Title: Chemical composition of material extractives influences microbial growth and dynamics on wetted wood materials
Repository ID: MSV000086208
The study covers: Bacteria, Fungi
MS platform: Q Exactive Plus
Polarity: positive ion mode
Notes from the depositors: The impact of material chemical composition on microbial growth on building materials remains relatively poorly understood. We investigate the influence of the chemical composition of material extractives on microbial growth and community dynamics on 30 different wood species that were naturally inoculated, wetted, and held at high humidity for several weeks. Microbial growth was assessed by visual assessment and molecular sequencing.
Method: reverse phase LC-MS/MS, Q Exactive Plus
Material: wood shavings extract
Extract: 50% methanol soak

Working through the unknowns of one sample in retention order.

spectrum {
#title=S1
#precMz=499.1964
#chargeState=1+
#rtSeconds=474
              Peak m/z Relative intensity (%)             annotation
              297.1118                      4            C18H17O4+
              285.1117                      4            C17H17O4+
              272.0998                      4
              271.0959                     65            C16H15O4+
              265.0848                      4
              239.0698                      4
              221.0595                     11             C15H9O2+
              211.0746                     10            C14H11O2+
              193.0649                      4              C14H9O+
              183.0802                      6             C13H11O+
              149.0597                      5              C9H9O2+
              147.0439                      5              C9H7O2+
              137.0596                    100              C8H9O2+
              119.0489                      4
}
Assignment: Best ion formula, uncertain: C27H31O9+. This ion alone may not settle the call. (p = 0.52)

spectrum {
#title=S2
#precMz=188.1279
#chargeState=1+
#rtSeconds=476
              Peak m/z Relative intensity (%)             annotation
              170.1173                    100 C9H16NO2+ loss of H2O
              153.0906                     31 C9H13O2+ loss of H2O + NH3
              152.1069                     81 C9H14NO+ loss of 2 H2O
              142.1222                     34 C8H16NO+ loss of CH2O2
              135.0798                     45 C9H11O+ loss of 2 H2O + NH3
              128.9505                     11
              125.0960                     69 C8H13O+ loss of CH5NO2
              124.1117                     35 C8H14N+ loss of CH2O2 + H2O
              107.0853                     90 C8H11+ loss of CH7NO3
               97.1008                     29 C7H13+ loss of C2H5NO3
               83.0854                     13               C6H11+
               79.0540                     19                C6H7+
               75.0258                     13
               67.0541                     13                C5H7+
}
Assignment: [M+H]+ of C9H17NO3; best candidate, uncertain: 9-amino-9-oxononanoic acid, NC(=O)CCCCCCCC(=O)O. Class: Fatty Acyls. (p = 0.51).
Candidates for C9H17NO3 [M+H]+, with the chance of each: 9-amino-9-oxononanoic acid, NC(=O)CCCCCCCC(=O)O: 0.51 | 8-amino-7-oxononanoic acid, CC(N)C(=O)CCCCCC(=O)O: 0.07 | 8-amino-2-methyl-8-oxooctanoic acid, CC(CCCCCC(N)=O)C(=O)O: 0.05 | none of these: 0.37

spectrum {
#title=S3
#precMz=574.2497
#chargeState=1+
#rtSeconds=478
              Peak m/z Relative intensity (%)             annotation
              327.1220                      4
              197.0802                      6            C10H13O4+
              179.0697                     14            C10H11O3+
              163.0750                     43            C10H11O2+
              137.0596                      4
              132.0527                      4
              131.0490                    100               C9H7O+
              103.0540                      5                C8H7+
}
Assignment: Best ion formula, uncertain: C26H40NO13+. This ion alone may not settle the call. (p = 0.61)

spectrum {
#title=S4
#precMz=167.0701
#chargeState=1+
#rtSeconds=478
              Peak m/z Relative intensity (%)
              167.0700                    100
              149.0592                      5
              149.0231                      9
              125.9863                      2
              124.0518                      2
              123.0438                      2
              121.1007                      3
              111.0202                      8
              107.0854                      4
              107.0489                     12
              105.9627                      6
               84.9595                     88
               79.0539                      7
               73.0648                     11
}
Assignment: Likely formula C9H10O3 ([M+H]+, ion C9H11O3+).

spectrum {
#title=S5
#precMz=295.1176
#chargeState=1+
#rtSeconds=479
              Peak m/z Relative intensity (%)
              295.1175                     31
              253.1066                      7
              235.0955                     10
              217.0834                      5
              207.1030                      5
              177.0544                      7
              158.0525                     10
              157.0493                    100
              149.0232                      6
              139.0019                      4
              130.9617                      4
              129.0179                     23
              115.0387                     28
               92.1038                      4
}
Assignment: Mass differences fit C2H4O2 to 235.0955. Candidate ion formulas, none certain: C15H19O6+, score 0.89. Top candidate: [M+H]+ of C15H18O6. If C15H19O6+: peaks explained: 253.1066 C13H17O5+, 235.0955 C13H15O4+, 177.0544 C10H9O3+, 157.0493 C7H9O4+, 149.0232 C8H5O3+, 129.0179 C5H5O4+, 115.0387 C5H7O3+.

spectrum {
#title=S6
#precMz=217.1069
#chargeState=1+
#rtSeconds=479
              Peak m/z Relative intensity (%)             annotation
              217.1068                     57 C10H17O5+ (precursor)
              214.0354                      7
              211.0213                      6
              173.0805                     82 C8H13O4+ loss of C2H4O
              170.8925                     15
              158.8901                      8
              156.9595                     10
              155.0698                    100 C8H11O3+ loss of C2H6O2
              147.8362                      7
              111.0438                     57              C6H7O2+
              109.9172                      7
              101.0595                      9              C5H9O2+
               83.0489                     24               C5H7O+
               69.0698                      7                C5H9+
}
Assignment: [M+H]+ of C10H16O5; best candidate, uncertain: Lactone G (AA-DEG), O=C1CCCCC(=O)OCCOCCO1. (p = 0.64).
Candidates, with the chance of each: Lactone G (AA-DEG), O=C1CCCCC(=O)OCCOCCO1 as [M+H]+: 0.64 | bis(2-hydroxyethyl) hexanedioate, O=C(CCCCC(=O)OCCO)OCCO as [M+H-H2O]+: 0.07 | 6-[2-(2-hydroxyethoxy)ethoxy]-6-oxohexanoic acid, O=C(O)CCCCC(=O)OCCOCCO as [M+H-H2O]+: 0.06 | none of these: 0.23

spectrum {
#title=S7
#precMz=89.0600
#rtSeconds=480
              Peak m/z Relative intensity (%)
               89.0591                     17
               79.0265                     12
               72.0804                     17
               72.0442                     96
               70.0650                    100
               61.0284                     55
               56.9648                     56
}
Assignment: Mass differences fit C2H4 to 61.0284. By mass alone: 61.0284 C2H5O2+.

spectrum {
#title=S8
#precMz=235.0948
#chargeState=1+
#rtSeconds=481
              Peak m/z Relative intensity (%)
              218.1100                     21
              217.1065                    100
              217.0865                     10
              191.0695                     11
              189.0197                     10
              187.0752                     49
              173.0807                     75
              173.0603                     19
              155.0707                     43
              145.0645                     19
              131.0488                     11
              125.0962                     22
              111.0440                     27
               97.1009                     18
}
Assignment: The ion is C13H15O4+.

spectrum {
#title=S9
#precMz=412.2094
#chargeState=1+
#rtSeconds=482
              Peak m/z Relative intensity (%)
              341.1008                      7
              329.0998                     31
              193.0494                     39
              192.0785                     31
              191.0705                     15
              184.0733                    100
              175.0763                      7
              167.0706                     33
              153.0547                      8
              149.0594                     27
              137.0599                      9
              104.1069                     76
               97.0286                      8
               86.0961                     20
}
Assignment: By mass alone: 153.0547 C8H9O3+, 104.1069 C5H14NO+, 97.0286 C5H5O2+, 86.0961 C5H12N+. Commonly read as 104.1069 (choline), though other structures fit. Candidate ion formulas, none certain: C17H35NO8P+, score 0.14; C24H30NO5+, score 0.12.

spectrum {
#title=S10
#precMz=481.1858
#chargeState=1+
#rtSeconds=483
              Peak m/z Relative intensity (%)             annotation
              315.1219                      3
              298.1158                      2
              297.1114                     24            C18H17O4+
              285.1111                     11            C17H17O4+
              271.0957                      4            C16H15O4+
              267.1023                      2
              265.0852                     17            C17H13O3+
              253.0867                      3
              221.0594                      3
              161.0590                      3
              151.0749                      2
              138.0629                      4
              137.0594                    100              C8H9O2+
}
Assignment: Best ion formula, uncertain: C27H29O8+. (p = 0.86)

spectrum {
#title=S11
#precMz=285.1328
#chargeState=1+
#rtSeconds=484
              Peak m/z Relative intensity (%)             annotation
              211.0968                     29 C11H15O4+ loss of C3H6O2
              196.0726                     78           C10H12O4+•
              190.8521                      7
              179.0695                      7            C10H11O3+
              168.0778                    100            C9H12O3+•
              167.0699                      7             C9H11O3+
              165.9861                      6
              161.0599                     33
              153.0548                      9              C8H9O3+
              151.0753                     12             C9H11O2+
              149.0592                     11              C9H9O2+
              133.0646                     21               C9H9O+
              119.0491                     11               C8H7O+
              105.0697                      8                C8H9+
}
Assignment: Likely formula C14H20O6 ([M+H]+, ion C14H21O6+). (p = 0.86)

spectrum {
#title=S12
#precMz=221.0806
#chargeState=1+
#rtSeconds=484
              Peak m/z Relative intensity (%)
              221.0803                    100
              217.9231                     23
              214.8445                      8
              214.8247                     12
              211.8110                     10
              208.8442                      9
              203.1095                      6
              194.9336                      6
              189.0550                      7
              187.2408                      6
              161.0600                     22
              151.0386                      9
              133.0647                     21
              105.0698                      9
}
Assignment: Best ion formula, uncertain: C12H13O4+.

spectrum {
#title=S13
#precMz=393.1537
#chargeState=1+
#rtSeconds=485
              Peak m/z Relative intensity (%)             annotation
              379.3289                     12
              352.1728                     11
              345.8477                     10
              323.1270                     13
              260.1512                     11
              197.0807                     48            C10H13O4+
              187.0749                     35            C12H11O2+
              179.0695                     66            C10H11O3+
              152.8618                     11
              151.0387                    100              C8H7O3+
              149.0236                     11              C8H5O3+
              137.0596                     54              C8H9O2+
              125.0596                     93              C7H9O2+
               73.0283                     14              C3H5O2+
}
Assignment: Best ion formula, uncertain: C20H25O8+. (p = 0.68)

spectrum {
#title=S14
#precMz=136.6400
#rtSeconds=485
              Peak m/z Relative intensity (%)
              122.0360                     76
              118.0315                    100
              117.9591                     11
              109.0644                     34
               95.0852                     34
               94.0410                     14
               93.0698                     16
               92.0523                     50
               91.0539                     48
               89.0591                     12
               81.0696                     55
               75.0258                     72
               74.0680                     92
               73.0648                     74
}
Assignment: Unassigned.

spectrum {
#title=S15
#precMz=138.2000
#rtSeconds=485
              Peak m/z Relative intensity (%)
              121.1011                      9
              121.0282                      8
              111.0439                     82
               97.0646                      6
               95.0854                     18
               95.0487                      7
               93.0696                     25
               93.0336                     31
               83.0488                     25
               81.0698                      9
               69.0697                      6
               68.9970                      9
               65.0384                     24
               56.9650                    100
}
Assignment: Unassigned.

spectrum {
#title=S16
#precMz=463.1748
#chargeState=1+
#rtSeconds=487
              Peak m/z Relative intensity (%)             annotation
              297.1125                      9            C18H17O4+
              265.1079                      3
              210.0840                     18
              209.0806                    100            C11H13O4+
              207.0654                      3
              195.0616                      3
              194.0573                     12           C10H10O4+•
              192.0730                     11
              191.0700                     53            C11H11O3+
              177.0545                     24             C10H9O3+
              137.0598                     16              C8H9O2+
              131.0490                      2
              121.0643                      3
}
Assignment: Best ion formula, uncertain: C27H27O7+. This ion alone may not settle the call. (p = 0.82)

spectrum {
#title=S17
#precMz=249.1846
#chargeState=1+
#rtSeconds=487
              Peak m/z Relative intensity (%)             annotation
              231.1015                      3
              213.1120                      2
              204.0785                      3
              203.0340                      2
              189.0907                      2
              187.0750                      3
              176.1193                      4
              162.0999                      7
              161.0959                    100 C11H13O+ loss of C5H12O
              160.1246                      6
              159.0804                      8
              150.0678                      8
              133.0648                      5               C9H9O+
              118.0775                     19              C9H10+•
}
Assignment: Likely formula C16H24O2 ([M+H]+, ion C16H25O2+). (p = 0.76)

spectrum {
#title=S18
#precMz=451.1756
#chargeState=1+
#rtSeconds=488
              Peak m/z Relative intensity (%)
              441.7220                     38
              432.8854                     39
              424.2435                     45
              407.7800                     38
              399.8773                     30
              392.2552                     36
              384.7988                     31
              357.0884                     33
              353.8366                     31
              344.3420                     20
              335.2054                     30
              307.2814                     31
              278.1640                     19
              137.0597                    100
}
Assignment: Best ion formula, uncertain: C26H27O7+. A better scan would help confirm this. Some main peaks are unassigned, so the spectrum may be mixed.

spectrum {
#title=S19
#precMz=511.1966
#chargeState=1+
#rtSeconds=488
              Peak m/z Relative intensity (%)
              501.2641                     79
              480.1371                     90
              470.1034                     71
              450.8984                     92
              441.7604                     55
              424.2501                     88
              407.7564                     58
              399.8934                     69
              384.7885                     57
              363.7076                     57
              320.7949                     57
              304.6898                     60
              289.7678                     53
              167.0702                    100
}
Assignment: Best ion formula, uncertain: C28H31O9+. A better scan would help confirm this. Some main peaks are unassigned, so the spectrum may be mixed.

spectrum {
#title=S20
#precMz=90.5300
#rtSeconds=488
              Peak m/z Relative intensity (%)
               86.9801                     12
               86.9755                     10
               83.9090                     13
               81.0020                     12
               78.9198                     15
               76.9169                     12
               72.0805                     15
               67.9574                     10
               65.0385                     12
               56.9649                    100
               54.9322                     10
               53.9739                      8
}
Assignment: Unknown.

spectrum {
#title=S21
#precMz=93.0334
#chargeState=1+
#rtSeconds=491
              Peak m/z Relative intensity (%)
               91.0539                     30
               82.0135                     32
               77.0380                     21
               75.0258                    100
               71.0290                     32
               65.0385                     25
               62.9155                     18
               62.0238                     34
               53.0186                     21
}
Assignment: Best ion formula, uncertain: C6H5O+. This ion alone may not settle the call.

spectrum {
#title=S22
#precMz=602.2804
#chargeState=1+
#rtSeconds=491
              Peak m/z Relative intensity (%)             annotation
              355.1526                      4
              250.1148                      8
              249.1118                     12            C14H17O4+
              237.1121                      6            C13H17O4+
              233.1179                      7            C14H17O3+
              193.0855                     34            C11H13O3+
              181.0863                      6            C10H13O3+
              179.0700                      3
              168.0741                      5
              167.0701                    100             C9H11O3+
              163.0753                     25            C10H11O2+
              161.0600                      6             C10H9O2+
              151.0753                      4             C9H11O2+
              137.0595                      6              C8H9O2+
}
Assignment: [M+NH4]+ of C28H40O13; a weak lead is COc1cc(CC(CO)C(COC2OC(CO)C(O)C(O)C2O)Cc2cc(OC)c(O)c(OC)c2)cc(OC)c1O or something close to it. (p = 0.51).
Candidates for C28H40O13 [M+NH4]+, with the chance of each: COc1cc(CC(CO)C(COC2OC(CO)C(O)C(O)C2O)Cc2cc(OC)c(O)c(OC)c2)cc(OC)c1O: 0.23 | COCC(Cc1cc(OC)c(O)c(OC)c1)C(COC1OC(CO)C(O)C(O)C1O)Cc1cc(O)c(O)c(OC)c1: 0.04 | COc1cc(CC(CO)C(CO)Cc2cc(OC)c(OC3OC(CO)C(O)C(O)C3O)c(OC)c2)cc(OC)c1O: 0.03 | none of these: 0.70

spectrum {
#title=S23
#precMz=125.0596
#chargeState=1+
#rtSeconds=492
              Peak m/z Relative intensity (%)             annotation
              125.0596                     64  C7H9O2+ (precursor)
              111.0438                     84  C6H7O2+ loss of CH2
              111.0204                     17
              107.0854                     12
               93.0333                     61  C6H5O+ loss of CH4O
               84.9595                     56
               83.0490                      5 C5H7O+ loss of C2H2O
               79.0541                      7  C6H7+ loss of CH2O2
               72.0089                      4
               70.0586                      2
               69.0335                      3
               65.0386                    100 C5H5+ loss of C2H4O2
               63.0036                      3
               56.9646                      3
}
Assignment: [M+H]+ of C7H8O2; a weak lead is Guaiacol, COc1ccccc1O or something close to it. (p = 0.65).
Candidates for C7H8O2 [M+H]+, with the chance of each: Guaiacol, COc1ccccc1O: 0.37 | methyl cyclopenta-1,4-diene-1-carboxylate, COC(=O)C1=CCC=C1: 0.05 | none of these: 0.58

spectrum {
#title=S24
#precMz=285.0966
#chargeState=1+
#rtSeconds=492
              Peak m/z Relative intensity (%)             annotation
              253.0849                     28
              225.0913                      6
              221.0809                     17 C12H13O4+ loss of CH2O2 + H2O
              221.0594                      7
              203.0715                      7
              197.0792                      5
              196.0733                     15           C10H12O4+•
              181.0493                     20              C9H9O4+
              179.0700                     26            C10H11O3+
              168.0778                     18            C9H12O3+•
              161.0955                      6             C11H13O+
              161.0594                    100             C10H9O2+
              149.0596                      7              C9H9O2+
              133.0646                      7               C9H9O+
}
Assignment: Best ion formula, uncertain: C13H17O7+. (p = 0.84)

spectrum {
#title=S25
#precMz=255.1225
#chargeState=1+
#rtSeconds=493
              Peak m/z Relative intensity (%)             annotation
              219.0290                      7
              214.2161                     13
              213.9230                     11
              211.0963                     29 C11H15O4+ loss of C2H4O
              208.9157                      6
              195.9130                      6
              193.0860                    100 C11H13O3+ loss of C2H6O2
              179.0703                      9 C10H11O3+ loss of C3H8O2
              167.0699                     12 C9H11O3+ loss of C4H8O2
              163.0753                      9 C10H11O2+ loss of C3H8O3
              151.0754                     32             C9H11O2+
              151.0388                     84              C8H7O3+
              133.0647                      7               C9H9O+
              105.0693                      8                C8H9+
}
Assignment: Likely formula C13H18O5 ([M+H]+, ion C13H19O5+). (p = 0.72).
Candidates for C13H18O5 [M+H]+, with the chance of each: 2-(2-hydroxyethoxy)-2-(4-propan-2-yloxyphenyl)acetic acid, CC(C)Oc1ccc(C(OCCO)C(=O)O)cc1: 0.04 | COCOc1c(C)c(O)c(C(C)=O)c(OC)c1C: 0.04 | 4-methoxy-2-(methoxymethoxy)-3-propylbenzoic acid, CCCc1c(OC)ccc(C(=O)O)c1OCOC: 0.03 | none of these: 0.89

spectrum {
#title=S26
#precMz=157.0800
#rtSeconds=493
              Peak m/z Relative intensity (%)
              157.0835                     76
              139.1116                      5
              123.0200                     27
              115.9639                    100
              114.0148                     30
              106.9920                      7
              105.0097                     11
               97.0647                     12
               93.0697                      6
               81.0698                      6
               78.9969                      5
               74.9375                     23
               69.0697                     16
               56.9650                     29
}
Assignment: By mass alone: 93.0697 C7H9+, 81.0698 C6H9+, 69.0697 C5H9+.

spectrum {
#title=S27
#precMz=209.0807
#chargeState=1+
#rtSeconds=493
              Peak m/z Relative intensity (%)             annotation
              209.0806                     54 C11H13O4+ (precursor)
              177.0541                     33 C10H9O3+ loss of CH4O
              167.0707                     12 C9H11O3+ loss of C2H2O
              151.1119                     12
              149.0597                     55 C9H9O2+ loss of C2H4O2
              125.9861                     17
              125.0599                     12 C7H9O2+ loss of C4H4O2
              123.0803                     13 C8H11O+ loss of C3H2O3
              121.0646                     54 C8H9O+ loss of C3H4O3
              106.0411                     27              C7H6O+•
              103.0541                     13                C8H7+
               93.0699                     17                C7H9+
               91.0540                     13                C7H7+
               84.9596                    100
}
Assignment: Likely formula C11H12O4 ([M+H]+, ion C11H13O4+). A better scan would help confirm this. (p = 0.93).
Candidates for C11H12O4 [M+H]+, with the chance of each: Sinapaldehyde, COc1cc(C=CC=O)cc(OC)c1O: 0.11 | none of these: 0.89

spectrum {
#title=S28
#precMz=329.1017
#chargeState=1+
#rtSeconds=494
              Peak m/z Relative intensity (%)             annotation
              297.0755                     83 C17H13O5+ loss of CH4O
              177.0539                      8             C10H9O3+
              162.0675                     56           C10H10O2+•
              161.0599                     20             C10H9O2+
              150.0675                     29            C9H10O2+•
              149.0232                      8              C8H5O3+
              137.0590                     33              C8H9O2+
              131.0489                      6               C9H7O+
              108.9855                      6
              107.0492                      5               C7H7O+
               98.9841                    100
               95.0494                      6               C6H7O+
               91.0540                     30                C7H7+
               75.0260                      7
}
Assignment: The ion is C18H17O6+. (p = 0.94)

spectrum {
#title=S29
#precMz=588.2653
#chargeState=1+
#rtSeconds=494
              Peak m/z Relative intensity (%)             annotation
              212.0992                      2
              211.0961                    100            C11H15O4+
              193.0856                     47            C11H13O3+
              191.0703                      2
              179.0705                      6            C10H11O3+
              167.0701                      8             C9H11O3+
              163.0748                      5            C10H11O2+
              131.0491                     11               C9H7O+
}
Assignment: [M+NH4]+ of C27H38O13; a weak lead is COc1cc(C(O)C(CO)Oc2c(OC)cc(CCCO)cc2OC)ccc1OC1OC(CO)C(O)C(O)C1O or something close to it. Class: Lignan glycosides. (p = 0.51)
